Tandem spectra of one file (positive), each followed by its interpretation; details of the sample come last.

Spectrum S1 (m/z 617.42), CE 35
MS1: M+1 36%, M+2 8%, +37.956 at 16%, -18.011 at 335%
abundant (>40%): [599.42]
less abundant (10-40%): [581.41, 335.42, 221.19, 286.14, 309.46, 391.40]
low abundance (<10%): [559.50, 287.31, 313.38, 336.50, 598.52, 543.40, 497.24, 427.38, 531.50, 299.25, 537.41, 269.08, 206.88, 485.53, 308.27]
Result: Tentative composition C40H57O5+. This spectrum alone may not be enough to confirm it. Retention 104.2 min.

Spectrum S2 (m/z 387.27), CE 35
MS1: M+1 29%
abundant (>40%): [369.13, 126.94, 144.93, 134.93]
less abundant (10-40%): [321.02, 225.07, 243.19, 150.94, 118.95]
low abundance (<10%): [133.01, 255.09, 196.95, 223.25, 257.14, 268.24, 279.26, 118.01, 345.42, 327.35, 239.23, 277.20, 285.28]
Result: Tentative composition C21H39O6+. This spectrum alone may not be enough to confirm it. Retention 95.8 min.

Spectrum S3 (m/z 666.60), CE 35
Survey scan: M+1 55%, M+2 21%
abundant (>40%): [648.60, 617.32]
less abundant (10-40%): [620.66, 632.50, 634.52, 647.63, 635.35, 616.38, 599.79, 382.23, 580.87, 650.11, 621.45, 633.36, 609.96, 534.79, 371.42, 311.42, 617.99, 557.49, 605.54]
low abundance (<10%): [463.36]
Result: Tentative composition C41H80NO5+. This spectrum alone may not be enough to confirm it. Retention 104.0 min.

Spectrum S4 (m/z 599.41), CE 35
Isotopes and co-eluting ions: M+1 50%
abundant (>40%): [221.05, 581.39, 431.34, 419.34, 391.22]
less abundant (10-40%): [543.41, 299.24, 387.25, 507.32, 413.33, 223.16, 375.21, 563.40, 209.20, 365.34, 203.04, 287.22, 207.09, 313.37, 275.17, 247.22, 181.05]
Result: Tentative composition C40H55O4+. This spectrum alone may not be enough to confirm it. Retention 103.3 min.

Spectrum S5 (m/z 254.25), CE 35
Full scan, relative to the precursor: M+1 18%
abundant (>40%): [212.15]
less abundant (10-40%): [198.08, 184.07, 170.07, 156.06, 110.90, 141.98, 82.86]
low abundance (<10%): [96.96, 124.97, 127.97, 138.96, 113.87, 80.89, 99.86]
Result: Tentative composition C16H32NO+. This spectrum alone may not be enough to confirm it. Retention 100.6 min.

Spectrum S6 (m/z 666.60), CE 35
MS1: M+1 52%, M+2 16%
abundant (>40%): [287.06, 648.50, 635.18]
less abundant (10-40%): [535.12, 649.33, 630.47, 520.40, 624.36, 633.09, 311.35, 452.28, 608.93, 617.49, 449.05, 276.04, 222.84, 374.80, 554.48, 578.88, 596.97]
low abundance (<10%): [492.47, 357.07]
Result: Tentative composition C41H80NO5+. This spectrum alone may not be enough to confirm it. Retention 98.1 min.

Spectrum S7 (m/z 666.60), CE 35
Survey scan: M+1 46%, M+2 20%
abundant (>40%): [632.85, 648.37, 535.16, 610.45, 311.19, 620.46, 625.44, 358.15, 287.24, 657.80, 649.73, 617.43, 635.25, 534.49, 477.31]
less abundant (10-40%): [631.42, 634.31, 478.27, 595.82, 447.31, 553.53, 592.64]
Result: Tentative composition C41H80NO5+. This spectrum alone may not be enough to confirm it. Retention 98.6 min.

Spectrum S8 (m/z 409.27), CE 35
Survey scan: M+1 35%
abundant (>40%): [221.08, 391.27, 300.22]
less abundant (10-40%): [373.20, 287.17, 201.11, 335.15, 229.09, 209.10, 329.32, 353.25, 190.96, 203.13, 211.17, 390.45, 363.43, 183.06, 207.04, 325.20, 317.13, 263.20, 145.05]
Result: Tentative composition C27H37O3+. This spectrum alone may not be enough to confirm it. Retention 98.4 min.

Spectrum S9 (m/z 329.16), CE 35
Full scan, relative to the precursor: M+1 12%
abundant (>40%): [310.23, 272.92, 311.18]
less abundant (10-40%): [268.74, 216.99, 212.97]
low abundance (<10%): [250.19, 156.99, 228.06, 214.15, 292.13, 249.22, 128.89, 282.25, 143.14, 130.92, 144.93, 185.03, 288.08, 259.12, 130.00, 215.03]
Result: Tentative composition C16H25O7+. This spectrum alone may not be enough to confirm it. Retention 97.8 min.

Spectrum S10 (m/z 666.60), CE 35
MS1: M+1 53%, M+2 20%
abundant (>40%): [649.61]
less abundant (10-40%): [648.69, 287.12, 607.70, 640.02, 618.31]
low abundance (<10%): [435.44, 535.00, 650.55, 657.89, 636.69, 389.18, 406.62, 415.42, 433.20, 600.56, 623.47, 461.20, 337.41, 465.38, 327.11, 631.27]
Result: Tentative composition C41H80NO5+. This spectrum alone may not be enough to confirm it. Retention 101.8 min.

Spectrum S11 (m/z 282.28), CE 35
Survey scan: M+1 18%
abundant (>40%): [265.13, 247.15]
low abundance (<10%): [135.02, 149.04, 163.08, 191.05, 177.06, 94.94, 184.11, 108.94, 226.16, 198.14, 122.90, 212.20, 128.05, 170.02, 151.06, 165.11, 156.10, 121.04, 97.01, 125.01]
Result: Tentative composition C18H36NO+. This spectrum alone may not be enough to confirm it. Retention 99.8 min.

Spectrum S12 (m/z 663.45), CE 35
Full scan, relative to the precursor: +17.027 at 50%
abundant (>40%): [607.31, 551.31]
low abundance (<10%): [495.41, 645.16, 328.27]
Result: Tentative composition C42H64O4P+. This spectrum alone may not be enough to confirm it. Retention 95.3 min.

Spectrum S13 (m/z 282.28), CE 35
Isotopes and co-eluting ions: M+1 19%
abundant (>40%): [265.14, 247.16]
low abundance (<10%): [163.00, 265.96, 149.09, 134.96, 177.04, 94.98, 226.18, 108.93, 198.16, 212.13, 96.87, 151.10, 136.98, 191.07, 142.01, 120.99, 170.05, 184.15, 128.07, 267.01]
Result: Tentative composition C18H36NO+. This spectrum alone may not be enough to confirm it. Retention 99.2 min.

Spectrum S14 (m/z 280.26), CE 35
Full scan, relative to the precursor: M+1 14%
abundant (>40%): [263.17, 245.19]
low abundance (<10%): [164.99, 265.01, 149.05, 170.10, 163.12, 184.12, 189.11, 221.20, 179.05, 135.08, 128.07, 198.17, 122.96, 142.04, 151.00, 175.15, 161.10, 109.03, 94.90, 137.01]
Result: Tentative composition C18H34NO+. This spectrum alone may not be enough to confirm it. Retention 101.3 min.

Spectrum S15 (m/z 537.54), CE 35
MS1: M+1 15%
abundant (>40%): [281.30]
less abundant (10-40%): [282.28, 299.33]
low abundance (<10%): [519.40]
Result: Tentative composition C34H69N2O2+. This spectrum alone may not be enough to confirm it. Retention 102.2 min.

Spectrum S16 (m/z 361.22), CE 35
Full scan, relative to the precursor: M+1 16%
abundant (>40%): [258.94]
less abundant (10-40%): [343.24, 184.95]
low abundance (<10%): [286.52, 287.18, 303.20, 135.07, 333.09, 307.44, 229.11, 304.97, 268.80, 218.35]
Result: Tentative composition C18H33O7+. This spectrum alone may not be enough to confirm it. Retention 97.8 min.

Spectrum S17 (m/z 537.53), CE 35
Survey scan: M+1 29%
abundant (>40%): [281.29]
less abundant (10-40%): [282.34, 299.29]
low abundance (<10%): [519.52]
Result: Tentative composition C34H69N2O2+. This spectrum alone may not be enough to confirm it. Retention 103.1 min.

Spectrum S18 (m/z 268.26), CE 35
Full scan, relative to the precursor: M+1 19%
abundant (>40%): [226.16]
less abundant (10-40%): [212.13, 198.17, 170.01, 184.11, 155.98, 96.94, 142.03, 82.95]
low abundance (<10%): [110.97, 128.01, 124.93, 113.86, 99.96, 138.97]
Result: Tentative composition C17H34NO+. This spectrum alone may not be enough to confirm it. Retention 102.9 min.

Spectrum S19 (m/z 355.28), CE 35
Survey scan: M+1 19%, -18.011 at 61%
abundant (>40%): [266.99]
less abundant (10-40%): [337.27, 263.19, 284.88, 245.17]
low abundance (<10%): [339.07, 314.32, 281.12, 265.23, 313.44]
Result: Tentative composition C21H39O4+. This spectrum alone may not be enough to confirm it. Retention 100.1 min.

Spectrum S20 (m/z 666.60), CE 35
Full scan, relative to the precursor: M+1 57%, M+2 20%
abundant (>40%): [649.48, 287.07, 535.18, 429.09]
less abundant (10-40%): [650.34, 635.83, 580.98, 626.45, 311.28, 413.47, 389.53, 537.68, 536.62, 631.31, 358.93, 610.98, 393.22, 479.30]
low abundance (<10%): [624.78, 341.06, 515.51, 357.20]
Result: Tentative composition C41H80NO5+. This spectrum alone may not be enough to confirm it. Retention 99.2 min.

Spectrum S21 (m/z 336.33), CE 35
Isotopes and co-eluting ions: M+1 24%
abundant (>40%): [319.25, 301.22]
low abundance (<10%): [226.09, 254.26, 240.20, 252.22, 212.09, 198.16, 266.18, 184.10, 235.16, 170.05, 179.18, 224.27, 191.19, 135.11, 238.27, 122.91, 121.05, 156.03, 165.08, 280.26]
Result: Tentative composition C22H42NO+. This spectrum alone may not be enough to confirm it. Retention 101.8 min.

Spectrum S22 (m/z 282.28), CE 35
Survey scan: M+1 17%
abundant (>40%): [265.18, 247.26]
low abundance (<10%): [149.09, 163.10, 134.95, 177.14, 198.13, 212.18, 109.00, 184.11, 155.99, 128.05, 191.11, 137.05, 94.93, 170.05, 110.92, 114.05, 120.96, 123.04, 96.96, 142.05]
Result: Tentative composition C18H36NO+. This spectrum alone may not be enough to confirm it. Retention 98.9 min.

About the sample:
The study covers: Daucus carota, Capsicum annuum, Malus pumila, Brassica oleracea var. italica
Instrument: LTQ-FT (Thermo Fisher Scientific)
This injection: isolate: KDRI2022_SE62_KP008; organism: Capsicum annuum; tissue: fruit
Project: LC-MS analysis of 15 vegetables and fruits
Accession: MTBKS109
